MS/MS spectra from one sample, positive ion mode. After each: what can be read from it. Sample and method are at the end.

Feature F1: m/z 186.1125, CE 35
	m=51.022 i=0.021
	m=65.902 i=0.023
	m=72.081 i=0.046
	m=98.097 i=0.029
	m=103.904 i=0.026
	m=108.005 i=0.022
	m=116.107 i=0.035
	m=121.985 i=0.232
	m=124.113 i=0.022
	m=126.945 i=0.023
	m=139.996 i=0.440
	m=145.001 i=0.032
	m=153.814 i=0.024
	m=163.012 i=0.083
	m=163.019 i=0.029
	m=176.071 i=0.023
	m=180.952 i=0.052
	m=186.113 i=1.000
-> Best ion formula, uncertain: C9H16NO3+. A better scan would help confirm this. The spectrum may be mixed. It comes off at 588 s.

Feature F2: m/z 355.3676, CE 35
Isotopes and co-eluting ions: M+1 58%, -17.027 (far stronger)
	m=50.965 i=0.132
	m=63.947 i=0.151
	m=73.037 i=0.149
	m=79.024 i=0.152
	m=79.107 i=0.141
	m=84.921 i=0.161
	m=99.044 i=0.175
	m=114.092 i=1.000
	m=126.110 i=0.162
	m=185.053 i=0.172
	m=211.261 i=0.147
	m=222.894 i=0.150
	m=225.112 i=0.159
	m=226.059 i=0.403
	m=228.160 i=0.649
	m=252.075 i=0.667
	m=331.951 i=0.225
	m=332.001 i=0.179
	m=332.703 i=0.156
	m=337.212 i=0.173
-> Small ions: 114.092 C6H12NO+, 99.044 C5H7O2+. No confident formula. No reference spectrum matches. It comes off at 541 s.

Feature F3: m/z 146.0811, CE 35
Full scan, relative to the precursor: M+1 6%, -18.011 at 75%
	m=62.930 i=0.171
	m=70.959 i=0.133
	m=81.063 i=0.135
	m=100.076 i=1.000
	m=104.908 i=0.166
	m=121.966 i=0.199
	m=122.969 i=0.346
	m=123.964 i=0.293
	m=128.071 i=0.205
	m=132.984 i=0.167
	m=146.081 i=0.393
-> Ion formula C6H12NO3+; adduct and structure open. It comes off at 485 s.

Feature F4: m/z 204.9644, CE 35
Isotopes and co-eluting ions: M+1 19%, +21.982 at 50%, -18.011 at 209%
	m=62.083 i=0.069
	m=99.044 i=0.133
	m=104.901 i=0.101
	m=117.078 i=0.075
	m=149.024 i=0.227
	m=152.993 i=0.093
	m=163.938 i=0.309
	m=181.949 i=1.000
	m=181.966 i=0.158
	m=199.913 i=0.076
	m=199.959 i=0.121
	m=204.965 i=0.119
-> Likely inorganic or metal-containing ion. (p = 0.80). It comes off at 553 s.

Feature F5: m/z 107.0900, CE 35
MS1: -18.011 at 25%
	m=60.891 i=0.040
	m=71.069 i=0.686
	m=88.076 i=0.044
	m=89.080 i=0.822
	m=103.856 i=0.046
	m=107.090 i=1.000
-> Losses from the precursor: H2O to 89.080, 2 H2O to 71.069. No confident formula. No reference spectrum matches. It comes off at 565 s.

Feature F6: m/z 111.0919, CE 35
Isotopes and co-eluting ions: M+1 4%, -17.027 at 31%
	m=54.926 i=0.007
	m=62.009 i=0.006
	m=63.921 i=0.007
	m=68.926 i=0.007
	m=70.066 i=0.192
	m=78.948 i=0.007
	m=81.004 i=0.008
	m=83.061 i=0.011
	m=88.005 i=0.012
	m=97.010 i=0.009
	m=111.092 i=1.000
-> Ion formula C6H11N2+; adduct and structure open. A better scan would help confirm this. (p = 0.97). It comes off at 592 s.
Assigned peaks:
70.066 C4H8N+
83.061 C4H7N2+
111.092 precursor

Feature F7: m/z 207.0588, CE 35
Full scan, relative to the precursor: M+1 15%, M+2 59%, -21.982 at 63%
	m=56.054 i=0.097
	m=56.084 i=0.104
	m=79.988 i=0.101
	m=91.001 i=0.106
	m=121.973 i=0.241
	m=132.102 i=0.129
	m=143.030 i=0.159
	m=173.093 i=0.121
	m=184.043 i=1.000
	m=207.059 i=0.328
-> No confident formula. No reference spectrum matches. It comes off at 431 s.

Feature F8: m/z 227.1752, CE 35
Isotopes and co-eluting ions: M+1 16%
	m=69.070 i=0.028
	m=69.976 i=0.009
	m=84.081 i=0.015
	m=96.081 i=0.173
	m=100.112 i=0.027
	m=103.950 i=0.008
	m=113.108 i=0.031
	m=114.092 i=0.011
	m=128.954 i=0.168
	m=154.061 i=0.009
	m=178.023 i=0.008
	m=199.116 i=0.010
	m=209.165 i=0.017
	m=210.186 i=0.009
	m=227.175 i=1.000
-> Best ion formula, uncertain: C12H23N2O2+. (p = 0.81). It comes off at 452 s.
Assigned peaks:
69.070 C5H9+
84.081 C5H10N+
96.081 C6H10N+
100.112 C6H14N+
113.108 C6H13N2+
114.092 C6H12NO+
209.165 C12H21N2O+
227.175 precursor

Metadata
Acquired on: Q Exactive
Dose: 90 nM
Latitude and longitude as deposited: 48.15 N, 123.01 W
Material: marine particulate matter on filter
Treatment: 13C7,15N-labelled homarine
Setting: Puget Sound seawater, 8 m depth, summer
Time: 0 hours
Method: HILIC positive mode DDA
Data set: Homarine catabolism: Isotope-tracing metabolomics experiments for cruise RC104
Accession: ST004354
